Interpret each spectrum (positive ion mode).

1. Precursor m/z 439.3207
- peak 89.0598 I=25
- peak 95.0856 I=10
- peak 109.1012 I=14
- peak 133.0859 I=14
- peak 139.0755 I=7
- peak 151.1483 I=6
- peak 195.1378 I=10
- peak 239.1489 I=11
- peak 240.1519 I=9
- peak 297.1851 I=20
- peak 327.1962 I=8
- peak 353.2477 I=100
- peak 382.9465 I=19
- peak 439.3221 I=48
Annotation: Ion formula probably C29H43O3+. Confidence 0.65. Retention 11.3 min.
Peaks: 95.0856: C7H11+; 109.1012: C8H13+; 139.0755: C8H11O2+; 151.1483: C11H19+; 195.1378: C12H19O2+; 297.1851: C20H25O2+; 327.1962: C21H27O3+; 353.2477: C24H33O2+ (loss of C5H10O); 439.3221: C29H43O3+ precursor

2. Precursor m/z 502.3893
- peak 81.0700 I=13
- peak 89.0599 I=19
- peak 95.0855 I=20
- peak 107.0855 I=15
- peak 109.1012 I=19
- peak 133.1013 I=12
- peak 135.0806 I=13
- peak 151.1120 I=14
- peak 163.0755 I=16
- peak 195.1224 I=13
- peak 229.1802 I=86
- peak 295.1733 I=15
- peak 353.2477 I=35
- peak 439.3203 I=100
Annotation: C31H52NO4+; most likely C31H48O4 as [M+NH4]+. No structure assigned. A better scan would help confirm this. Confidence 0.75. Retention 11.3 min.
Peaks: 81.0700: C6H9+; 95.0855: C7H11+; 107.0855: C8H11+; 109.1012: C8H13+; 133.1013: C10H13+; 135.0806: C9H11O+; 151.1120: C10H15O+; 163.0755: C10H11O2+; 229.1802: C13H25O3+; 439.3203: C29H43O3+ (loss of C2H9NO)

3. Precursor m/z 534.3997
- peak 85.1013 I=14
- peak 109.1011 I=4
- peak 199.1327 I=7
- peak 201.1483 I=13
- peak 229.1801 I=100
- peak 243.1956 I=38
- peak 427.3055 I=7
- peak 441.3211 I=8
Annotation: Ion formula probably C28H56NO8+. Confidence 0.72. Retention 11.3 min.
Peaks: 85.1013: C6H13+; 109.1011: C8H13+; 199.1327: C11H19O3+; 201.1483: C11H21O3+; 229.1801: C13H25O3+; 243.1956: C14H27O3+; 441.3211: C25H45O6+ (loss of C3H11NO2)

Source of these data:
Source given for the study: environmental samples
Mass spectrometer: Q Exactive
Study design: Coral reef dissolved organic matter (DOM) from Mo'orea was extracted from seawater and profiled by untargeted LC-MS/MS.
Setting: coral reef, Mo'orea
Method: Q Exactive LC-MS/MS, PPL extract
Material: seawater DOM (PPL extract)
Project: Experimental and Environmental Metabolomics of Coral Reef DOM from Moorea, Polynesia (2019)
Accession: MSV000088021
